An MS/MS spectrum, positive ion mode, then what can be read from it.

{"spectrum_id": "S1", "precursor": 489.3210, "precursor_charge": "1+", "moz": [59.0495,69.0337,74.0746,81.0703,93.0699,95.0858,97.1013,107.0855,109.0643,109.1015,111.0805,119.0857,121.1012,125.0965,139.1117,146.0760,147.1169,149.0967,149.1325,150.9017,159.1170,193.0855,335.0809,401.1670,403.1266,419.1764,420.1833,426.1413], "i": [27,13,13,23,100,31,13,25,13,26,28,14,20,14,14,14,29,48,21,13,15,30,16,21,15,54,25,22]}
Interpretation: Tentative composition C29H45O6+. Eluted at 6.3 min.
Assigned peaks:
  193.0855 C11H13O3+
  159.1170 C12H15+
  149.1325 C11H17+
  149.0967 C10H13O+
  147.1169 C11H15+
  139.1117 C9H15O+
  121.1012 C9H13+
  119.0857 C9H11+
  111.0805 C7H11O+
  109.1015 C8H13+
  109.0643 C7H9O+
  107.0855 C8H11+
  97.1013 C7H13+
  95.0858 C7H11+
  93.0699 C7H9+
  81.0703 C6H9+
  69.0337 C4H5O+
  59.0495 C3H7O+

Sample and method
Instrument: Q Exactive
Sample: method: C18 RP-UHPLC Q Exactive positive; run type: blank
Title: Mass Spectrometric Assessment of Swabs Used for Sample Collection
